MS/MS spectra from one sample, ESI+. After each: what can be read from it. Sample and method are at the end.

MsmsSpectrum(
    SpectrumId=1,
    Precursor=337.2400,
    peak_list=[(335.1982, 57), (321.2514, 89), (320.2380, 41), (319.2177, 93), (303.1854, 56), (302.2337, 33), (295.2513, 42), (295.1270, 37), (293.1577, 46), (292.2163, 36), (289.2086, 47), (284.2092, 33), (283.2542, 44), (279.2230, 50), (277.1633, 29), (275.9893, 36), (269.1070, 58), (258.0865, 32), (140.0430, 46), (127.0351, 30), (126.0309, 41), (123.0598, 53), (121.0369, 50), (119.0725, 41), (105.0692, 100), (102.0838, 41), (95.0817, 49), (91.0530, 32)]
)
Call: Precursor loses CH3NO to 292.2163. Eluted at 1275 s.

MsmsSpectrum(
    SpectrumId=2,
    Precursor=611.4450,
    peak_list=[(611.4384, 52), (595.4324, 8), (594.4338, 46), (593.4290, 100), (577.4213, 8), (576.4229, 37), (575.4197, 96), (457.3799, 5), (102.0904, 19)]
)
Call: Ion formula probably C37H59N2O5+. Confidence 0.64. Eluted at 1279 s.
Peaks: 611.4384: C37H59N2O5+ precursor; 593.4290: C37H57N2O4+ (loss of H2O); 575.4197: C37H55N2O3+ (loss of 2 H2O); 102.0904: C5H12NO+

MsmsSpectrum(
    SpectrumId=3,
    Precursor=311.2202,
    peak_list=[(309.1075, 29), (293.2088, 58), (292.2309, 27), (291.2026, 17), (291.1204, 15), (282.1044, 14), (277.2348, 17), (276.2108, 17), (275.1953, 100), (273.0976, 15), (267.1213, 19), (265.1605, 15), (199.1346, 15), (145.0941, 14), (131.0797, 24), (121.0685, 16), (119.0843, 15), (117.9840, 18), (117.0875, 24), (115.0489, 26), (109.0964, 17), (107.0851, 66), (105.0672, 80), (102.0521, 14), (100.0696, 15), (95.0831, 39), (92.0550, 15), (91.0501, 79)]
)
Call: Precursor loses H2O to 293.2088, 2 H2O to 275.1953. Eluted at 1340 s.

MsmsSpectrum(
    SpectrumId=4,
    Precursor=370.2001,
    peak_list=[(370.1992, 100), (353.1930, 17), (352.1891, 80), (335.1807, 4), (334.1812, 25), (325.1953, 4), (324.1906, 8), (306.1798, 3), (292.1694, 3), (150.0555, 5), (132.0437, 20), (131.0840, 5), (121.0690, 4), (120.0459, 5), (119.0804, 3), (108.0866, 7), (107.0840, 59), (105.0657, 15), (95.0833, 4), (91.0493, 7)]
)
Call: Ion formula probably C22H28NO4+. Confidence 0.78. Eluted at 1264 s.
Peaks: 370.1992: C22H28NO4+ precursor; 352.1891: C22H26NO3+ (loss of H2O); 334.1812: C22H24NO2+ (loss of 2 H2O); 324.1906: C21H26NO2+ (loss of CH2O2); 292.1694: C20H22NO+ (loss of C2H6O3); 150.0555: C8H8NO2+; 132.0437: C8H6NO+; 131.0840: C10H11+; 107.0840: C8H11+; 95.0833: C7H11+

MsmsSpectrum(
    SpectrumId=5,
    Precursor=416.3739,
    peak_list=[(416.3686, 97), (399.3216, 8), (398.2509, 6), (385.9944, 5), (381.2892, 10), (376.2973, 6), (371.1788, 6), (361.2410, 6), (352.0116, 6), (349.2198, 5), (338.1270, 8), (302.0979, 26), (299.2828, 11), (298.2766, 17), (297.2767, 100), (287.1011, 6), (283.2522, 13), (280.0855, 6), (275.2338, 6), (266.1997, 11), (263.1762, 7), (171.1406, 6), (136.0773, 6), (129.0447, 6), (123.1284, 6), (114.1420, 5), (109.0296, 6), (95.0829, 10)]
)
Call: Formula candidates: C24H50NO4+ (29% of fragment height). Eluted at 1293 s.

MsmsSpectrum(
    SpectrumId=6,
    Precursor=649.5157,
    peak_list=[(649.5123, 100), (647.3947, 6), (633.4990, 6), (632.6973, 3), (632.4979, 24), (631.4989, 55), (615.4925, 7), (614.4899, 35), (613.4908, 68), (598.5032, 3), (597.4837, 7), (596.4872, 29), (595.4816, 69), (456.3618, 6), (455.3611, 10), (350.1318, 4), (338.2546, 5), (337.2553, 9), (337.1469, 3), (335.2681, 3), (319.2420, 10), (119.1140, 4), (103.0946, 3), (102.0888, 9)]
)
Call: Precursor loses H2O to 631.4989, 2 H2O to 613.4908, 3 H2O to 595.4816. Eluted at 1351 s.

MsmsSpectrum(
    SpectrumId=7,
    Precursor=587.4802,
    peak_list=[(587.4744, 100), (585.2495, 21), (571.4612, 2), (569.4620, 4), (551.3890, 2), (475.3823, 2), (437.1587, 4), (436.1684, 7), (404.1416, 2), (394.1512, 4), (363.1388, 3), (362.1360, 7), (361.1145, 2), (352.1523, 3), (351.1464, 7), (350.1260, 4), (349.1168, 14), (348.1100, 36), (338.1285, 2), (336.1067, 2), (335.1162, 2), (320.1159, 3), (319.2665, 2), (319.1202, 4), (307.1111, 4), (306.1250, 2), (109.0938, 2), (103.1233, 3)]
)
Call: Precursor loses H2O to 569.4620. Fragments with one fitting formula: 103.1233 C5H15N2+. Eluted at 1265 s.

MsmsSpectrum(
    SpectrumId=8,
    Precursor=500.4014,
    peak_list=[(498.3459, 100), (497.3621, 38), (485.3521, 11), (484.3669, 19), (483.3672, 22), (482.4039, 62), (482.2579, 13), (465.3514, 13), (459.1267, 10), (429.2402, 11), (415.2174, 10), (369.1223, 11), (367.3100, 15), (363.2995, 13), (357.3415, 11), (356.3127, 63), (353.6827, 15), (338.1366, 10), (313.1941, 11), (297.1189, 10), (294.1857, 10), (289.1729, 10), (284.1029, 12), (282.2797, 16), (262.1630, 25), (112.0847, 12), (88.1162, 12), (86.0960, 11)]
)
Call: Fragments with one fitting formula: 86.0960 C5H12N+. Eluted at 1331 s.

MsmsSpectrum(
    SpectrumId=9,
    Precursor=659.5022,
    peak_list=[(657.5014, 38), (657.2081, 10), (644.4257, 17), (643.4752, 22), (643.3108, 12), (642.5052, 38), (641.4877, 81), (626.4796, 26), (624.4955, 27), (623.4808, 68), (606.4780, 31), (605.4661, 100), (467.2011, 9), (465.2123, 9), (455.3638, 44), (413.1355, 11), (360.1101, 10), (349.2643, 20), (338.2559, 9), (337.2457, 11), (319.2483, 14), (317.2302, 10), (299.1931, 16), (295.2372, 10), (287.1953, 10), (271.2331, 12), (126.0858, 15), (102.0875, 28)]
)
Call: Precursor loses H2O to 641.4877, 2 H2O to 623.4808, 3 H2O to 605.4661. Eluted at 1310 s.

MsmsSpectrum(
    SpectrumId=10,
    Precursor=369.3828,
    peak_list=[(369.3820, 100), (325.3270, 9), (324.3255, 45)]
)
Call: Likely Stearamidopropyl dimethylamine, CCCCCCCCCCCCCCCCCC(=O)NCCCN(C)C or a close isomer (C23H48N2O, [M+H]+). Class: Fatty Acyls. Confidence 0.80. Eluted at 1303 s.
Ranked candidates for C23H48N2O [M+H]+: Stearamidopropyl dimethylamine, CCCCCCCCCCCCCCCCCC(=O)NCCCN(C)C, p=0.80; not listed, p=0.20
Peaks: 369.3820: C23H49N2O+ precursor; 324.3255: C21H42NO+ (loss of C2H7N)

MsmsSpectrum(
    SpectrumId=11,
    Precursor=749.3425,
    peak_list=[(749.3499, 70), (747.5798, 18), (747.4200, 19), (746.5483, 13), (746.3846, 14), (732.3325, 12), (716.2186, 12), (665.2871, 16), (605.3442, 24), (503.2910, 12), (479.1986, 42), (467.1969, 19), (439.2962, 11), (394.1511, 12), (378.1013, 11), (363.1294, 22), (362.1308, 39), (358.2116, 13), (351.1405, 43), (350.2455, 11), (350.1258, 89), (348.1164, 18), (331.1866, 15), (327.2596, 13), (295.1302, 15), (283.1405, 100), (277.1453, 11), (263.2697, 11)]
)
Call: Formula candidates: C38H53O15+ (80% of fragment height). Eluted at 1256 s.

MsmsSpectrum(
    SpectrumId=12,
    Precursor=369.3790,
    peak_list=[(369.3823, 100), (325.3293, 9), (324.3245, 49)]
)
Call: Likely Stearamidopropyl dimethylamine, CCCCCCCCCCCCCCCCCC(=O)NCCCN(C)C or a close isomer (C23H48N2O, [M+H]+). Class: Fatty Acyls. Confidence 0.80. Eluted at 1302 s.
Ranked candidates for C23H48N2O [M+H]+: Stearamidopropyl dimethylamine, CCCCCCCCCCCCCCCCCC(=O)NCCCN(C)C, p=0.80; not listed, p=0.20
Peaks: 369.3823: C23H49N2O+ precursor; 324.3245: C21H42NO+ (loss of C2H7N)

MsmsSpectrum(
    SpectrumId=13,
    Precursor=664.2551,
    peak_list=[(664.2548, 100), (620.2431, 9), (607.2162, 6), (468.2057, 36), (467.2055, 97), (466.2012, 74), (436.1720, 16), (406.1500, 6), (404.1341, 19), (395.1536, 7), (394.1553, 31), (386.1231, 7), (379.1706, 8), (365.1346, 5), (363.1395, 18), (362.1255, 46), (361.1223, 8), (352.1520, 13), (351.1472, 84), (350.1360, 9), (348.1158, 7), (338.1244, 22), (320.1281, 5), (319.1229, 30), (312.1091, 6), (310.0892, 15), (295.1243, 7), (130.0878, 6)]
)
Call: Formula candidates: C39H38NO9+ (100% of fragment height). Eluted at 1259 s.

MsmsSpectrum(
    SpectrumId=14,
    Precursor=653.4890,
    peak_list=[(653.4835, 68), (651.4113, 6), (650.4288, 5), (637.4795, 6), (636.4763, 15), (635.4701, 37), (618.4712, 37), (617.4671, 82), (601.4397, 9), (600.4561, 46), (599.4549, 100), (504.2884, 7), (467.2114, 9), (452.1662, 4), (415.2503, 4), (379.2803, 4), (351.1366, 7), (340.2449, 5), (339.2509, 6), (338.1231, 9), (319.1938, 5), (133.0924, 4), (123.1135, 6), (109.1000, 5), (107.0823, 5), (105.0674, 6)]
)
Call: Precursor loses H2O to 635.4701, 2 H2O to 617.4671, 3 H2O to 599.4549. Eluted at 1277 s.

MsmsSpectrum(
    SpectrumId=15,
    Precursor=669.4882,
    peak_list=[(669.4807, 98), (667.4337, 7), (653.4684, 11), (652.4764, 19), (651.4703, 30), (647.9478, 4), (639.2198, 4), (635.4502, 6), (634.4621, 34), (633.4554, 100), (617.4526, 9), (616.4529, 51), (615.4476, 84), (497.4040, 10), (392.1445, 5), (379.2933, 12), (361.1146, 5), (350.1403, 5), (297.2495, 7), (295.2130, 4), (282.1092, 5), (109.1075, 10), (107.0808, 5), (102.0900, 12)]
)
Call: Precursor loses H2O to 651.4703, 3 H2O to 615.4476. Eluted at 1291 s.

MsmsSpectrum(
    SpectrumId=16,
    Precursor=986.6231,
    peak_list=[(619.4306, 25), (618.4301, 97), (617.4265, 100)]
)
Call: Ion formula probably C55H88NO14+. Confidence 0.56. Eluted at 1268 s.
Ranked candidates for C55H87NO14 [M+H]+: Umirolimus, CCOCCOC1CCC(CC(C)C2CC(=O)C(C)C=C(C)C(O)C(OC)C(=O)C(C)CC(C)C=CC=CC=C(C)C(OC)CC3CCC(C)C(O)(O3)C(=O)C(=O)N3CCCCC3C(=O)O2)CC1OC, p=0.49; not listed, p=0.51
Peaks: 618.4301: C36H60NO7+; 617.4265: C33H61O10+

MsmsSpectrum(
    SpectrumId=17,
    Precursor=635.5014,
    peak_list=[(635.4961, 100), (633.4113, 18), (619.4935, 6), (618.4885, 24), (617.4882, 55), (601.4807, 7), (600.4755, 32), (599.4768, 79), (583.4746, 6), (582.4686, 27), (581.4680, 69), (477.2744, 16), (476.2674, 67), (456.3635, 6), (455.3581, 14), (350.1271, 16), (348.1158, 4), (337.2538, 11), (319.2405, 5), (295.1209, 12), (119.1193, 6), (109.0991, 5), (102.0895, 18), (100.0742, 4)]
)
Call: Precursor loses H2O to 617.4882, 2 H2O to 599.4768, 3 H2O to 581.4680. Eluted at 1276 s.

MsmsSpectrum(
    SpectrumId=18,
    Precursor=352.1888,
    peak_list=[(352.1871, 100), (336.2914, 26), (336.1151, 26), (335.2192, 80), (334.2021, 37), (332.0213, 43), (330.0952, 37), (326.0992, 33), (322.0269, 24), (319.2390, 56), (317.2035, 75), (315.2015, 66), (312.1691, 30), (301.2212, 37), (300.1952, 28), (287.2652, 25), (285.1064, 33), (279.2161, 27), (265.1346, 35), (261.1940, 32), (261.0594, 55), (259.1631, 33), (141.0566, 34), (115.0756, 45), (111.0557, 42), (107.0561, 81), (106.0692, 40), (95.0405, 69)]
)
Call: Ion formula probably C22H26NO3+. This ion alone may not settle the call. Much of the strong signal is not assigned to this ion. Eluted at 1266 s.

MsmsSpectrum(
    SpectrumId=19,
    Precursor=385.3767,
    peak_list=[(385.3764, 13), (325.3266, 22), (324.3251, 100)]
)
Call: Ion C23H49N2O2+, likely [M+H]+ of C23H48N2O2; structure open. Confidence 0.72. Eluted at 1304 s.
Ranked candidates for C23H48N2O2 [M+H]+: N,N-dimethyl-3-(octadecanoylamino)propan-1-amine oxide, CCCCCCCCCCCCCCCCCC(=O)NCCC[N+](C)(C)[O-], p=0.49; not listed, p=0.51
Peaks: 385.3764: C23H49N2O2+ precursor; 324.3251: C21H42NO+ (loss of C2H7NO)

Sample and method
Source: Streptomyces fradiae
Mass spectrometer: micrOTOF-Q II
Method: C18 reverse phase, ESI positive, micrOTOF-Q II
Extract: ethyl acetate
Material: bacterial culture extract
Medium: A1 liquid medium
Insecticidal activity class: A
Project: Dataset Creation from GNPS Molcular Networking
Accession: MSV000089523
